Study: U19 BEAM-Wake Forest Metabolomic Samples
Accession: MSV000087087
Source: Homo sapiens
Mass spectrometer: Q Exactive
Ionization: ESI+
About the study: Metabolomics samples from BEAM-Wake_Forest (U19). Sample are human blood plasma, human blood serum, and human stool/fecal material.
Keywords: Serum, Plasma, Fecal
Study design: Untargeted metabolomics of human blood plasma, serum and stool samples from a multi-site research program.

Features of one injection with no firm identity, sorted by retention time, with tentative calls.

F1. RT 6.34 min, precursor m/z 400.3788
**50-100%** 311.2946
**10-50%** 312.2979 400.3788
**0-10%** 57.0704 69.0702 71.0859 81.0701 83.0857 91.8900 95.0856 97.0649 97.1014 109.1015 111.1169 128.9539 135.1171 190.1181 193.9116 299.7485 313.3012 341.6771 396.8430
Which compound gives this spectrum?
[M]+ of C24H50NO3; a weak lead is 2-hydroxyethyl-dimethyl-(2-octadecanoyloxyethyl)azanium, CCCCCCCCCCCCCCCCCC(=O)OCC[N+](C)(C)CCO or something close to it.
Assigned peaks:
m/z 400.3788 precursor
m/z 311.2946 C20H39O2+ (loss of C4H11NO)
m/z 109.1015 C8H13+
m/z 97.1014 C7H13+
m/z 95.0856 C7H11+
m/z 83.0857 C6H11+
m/z 81.0701 C6H9+
m/z 71.0859 C5H11+
m/z 69.0702 C5H9+
m/z 57.0704 C4H9+
Ranked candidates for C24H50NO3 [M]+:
56% 2-hydroxyethyl-dimethyl-(2-octadecanoyloxyethyl)azanium, CCCCCCCCCCCCCCCCCC(=O)OCC[N+](C)(C)CCO
44% none of these

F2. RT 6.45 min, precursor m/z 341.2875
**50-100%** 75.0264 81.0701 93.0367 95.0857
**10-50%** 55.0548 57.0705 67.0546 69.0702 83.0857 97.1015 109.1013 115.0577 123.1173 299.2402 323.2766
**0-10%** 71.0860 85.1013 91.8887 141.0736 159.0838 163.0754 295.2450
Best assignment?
Tentative formulas, best first: C21H41OS+, score 0.74. Under C21H41OS+: fragment formulas: 323.2766 C21H39S+, 299.2402 C18H35OS+, 295.2450 C19H35S+, 159.0838 C8H15OS+, 141.0736 C8H13S+, 123.1173 C9H15+, 115.0577 C6H11S+, 109.1013 C8H13+, 97.1015 C7H13+, 95.0857 C7H11+, 93.0367 C3H9OS+, 85.1013 C6H13+, 83.0857 C6H11+, 81.0701 C6H9+, 75.0264 C3H7S+, 71.0860 C5H11+, 69.0702 C5H9+, 67.0546 C5H7+, 57.0705 C4H9+, 55.0548 C4H7+. Mass differences fit H2O to 323.2766, C3H6 to 299.2402.

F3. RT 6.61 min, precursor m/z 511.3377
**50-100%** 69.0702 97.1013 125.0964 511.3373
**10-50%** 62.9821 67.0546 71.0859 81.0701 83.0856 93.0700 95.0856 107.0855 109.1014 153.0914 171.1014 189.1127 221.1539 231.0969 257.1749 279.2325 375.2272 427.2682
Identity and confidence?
Tentative formulas, best first: C27H47N2O7+, score 0.61. Under C27H47N2O7+: main product ions: 279.2325 C18H31O2+, 257.1749 C14H25O4+, 221.1539 C14H21O2+, 189.1127 C9H17O4+, 171.1014 C9H15O3+, 153.0914 C9H13O2+, 125.0964 C8H13O+, 109.1014 C8H13+, 107.0855 C8H11+, 97.1013 C7H13+, 95.0856 C7H11+, 93.0700 C7H9+, 83.0856 C6H11+, 81.0701 C6H9+, 71.0859 C5H11+, 69.0702 C5H9+, 67.0546 C5H7+.

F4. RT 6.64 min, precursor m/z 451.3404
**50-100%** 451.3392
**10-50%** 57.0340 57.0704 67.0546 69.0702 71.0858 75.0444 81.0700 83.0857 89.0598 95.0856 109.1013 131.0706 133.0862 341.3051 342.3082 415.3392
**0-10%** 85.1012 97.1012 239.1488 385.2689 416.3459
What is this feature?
Small ions: 133.0862 C6H13O3+, 131.0706 C6H11O3+, 109.1013 C8H13+, 97.1012 C7H13+, 95.0856 C7H11+, 89.0598 C4H9O2+, 85.1012 C6H13+, 83.0857 C6H11+, 81.0700 C6H9+, 75.0444 C3H7O2+, 71.0858 C5H11+, 69.0702 C5H9+, 67.0546 C5H7+, 57.0704 C4H9+, 57.0340 C3H5O+.

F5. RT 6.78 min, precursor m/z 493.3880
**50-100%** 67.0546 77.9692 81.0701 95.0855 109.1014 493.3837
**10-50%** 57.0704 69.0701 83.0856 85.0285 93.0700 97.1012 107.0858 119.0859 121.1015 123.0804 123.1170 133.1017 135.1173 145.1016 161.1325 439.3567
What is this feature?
Mass differences fit 3 H2O to 439.3567. Small ions: 161.1325 C12H17+, 145.1016 C11H13+, 135.1173 C10H15+, 133.1017 C10H13+, 123.1170 C9H15+, 123.0804 C8H11O+, 121.1015 C9H13+, 119.0859 C9H11+, 109.1014 C8H13+, 107.0858 C8H11+, 97.1012 C7H13+, 95.0855 C7H11+, 93.0700 C7H9+, 85.0285 C4H5O2+, 83.0856 C6H11+, 81.0701 C6H9+, 69.0701 C5H9+, 67.0546 C5H7+, 57.0704 C4H9+.

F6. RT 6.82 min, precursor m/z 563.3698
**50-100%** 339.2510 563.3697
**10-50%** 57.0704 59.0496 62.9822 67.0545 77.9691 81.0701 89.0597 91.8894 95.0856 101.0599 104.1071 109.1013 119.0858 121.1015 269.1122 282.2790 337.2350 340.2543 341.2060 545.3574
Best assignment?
Small ions: 121.1015 C9H13+, 119.0858 C9H11+, 109.1013 C8H13+, 104.1071 C5H14NO+, 101.0599 C5H9O2+, 95.0856 C7H11+, 89.0597 C4H9O2+, 81.0701 C6H9+, 67.0545 C5H7+, 59.0496 C3H7O+, 57.0704 C4H9+.

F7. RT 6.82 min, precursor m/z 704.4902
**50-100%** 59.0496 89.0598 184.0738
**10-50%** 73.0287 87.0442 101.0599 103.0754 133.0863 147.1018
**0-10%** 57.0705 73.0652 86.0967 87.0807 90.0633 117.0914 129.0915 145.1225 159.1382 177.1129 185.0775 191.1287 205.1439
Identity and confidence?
Small ions: 159.1382 C9H19O2+, 147.1018 C7H15O3+, 133.0863 C6H13O3+, 103.0754 C5H11O2+, 101.0599 C5H9O2+, 89.0598 C4H9O2+, 87.0807 C5H11O+, 87.0442 C4H7O2+, 86.0967 C5H12N+, 73.0287 C3H5O2+, 59.0496 C3H7O+, 57.0705 C4H9+.

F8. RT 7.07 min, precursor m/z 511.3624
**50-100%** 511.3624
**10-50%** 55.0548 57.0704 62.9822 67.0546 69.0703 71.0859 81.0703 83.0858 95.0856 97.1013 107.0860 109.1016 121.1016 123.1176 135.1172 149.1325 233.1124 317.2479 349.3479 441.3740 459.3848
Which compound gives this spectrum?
Ion formula probably C29H51O7+. This ion alone may not settle the call.
Assigned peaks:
m/z 511.3624 precursor
m/z 349.3479 C24H45O+ (loss of C5H6O6)
m/z 317.2479 C21H33O2+ (loss of C8H18O5)
m/z 149.1325 C11H17+
m/z 135.1172 C10H15+
m/z 123.1176 C9H15+
m/z 121.1016 C9H13+
m/z 109.1016 C8H13+
m/z 107.0860 C8H11+
m/z 97.1013 C7H13+
m/z 95.0856 C7H11+
m/z 83.0858 C6H11+
m/z 81.0703 C6H9+
m/z 71.0859 C5H11+
m/z 69.0703 C5H9+
m/z 67.0546 C5H7+
m/z 57.0704 C4H9+
m/z 55.0548 C4H7+

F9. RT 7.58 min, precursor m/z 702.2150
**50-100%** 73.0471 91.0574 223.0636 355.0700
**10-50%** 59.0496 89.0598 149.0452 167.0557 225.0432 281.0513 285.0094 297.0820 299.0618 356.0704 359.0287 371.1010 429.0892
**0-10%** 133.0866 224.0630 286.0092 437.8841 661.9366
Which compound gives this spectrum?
Small ions: 149.0452 C5H9O5+, 133.0866 C6H13O3+, 89.0598 C4H9O2+, 59.0496 C3H7O+.

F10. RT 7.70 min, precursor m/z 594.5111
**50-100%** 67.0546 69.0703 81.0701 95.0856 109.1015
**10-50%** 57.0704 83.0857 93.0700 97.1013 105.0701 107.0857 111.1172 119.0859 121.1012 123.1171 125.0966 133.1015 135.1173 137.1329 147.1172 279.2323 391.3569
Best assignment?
Likely formula C36H64O5 ([M+NH4]+, ion C36H68NO5+).
Assigned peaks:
m/z 391.3569 C26H47O2+
m/z 279.2323 C18H31O2+
m/z 147.1172 C11H15+
m/z 137.1329 C10H17+
m/z 135.1173 C10H15+
m/z 133.1015 C10H13+
m/z 125.0966 C8H13O+
m/z 123.1171 C9H15+
m/z 121.1012 C9H13+
m/z 119.0859 C9H11+
m/z 111.1172 C8H15+
m/z 109.1015 C8H13+
m/z 107.0857 C8H11+
m/z 105.0701 C8H9+
m/z 97.1013 C7H13+
m/z 95.0856 C7H11+
m/z 93.0700 C7H9+
m/z 83.0857 C6H11+
m/z 81.0701 C6H9+
m/z 69.0703 C5H9+
m/z 67.0546 C5H7+
m/z 57.0704 C4H9+
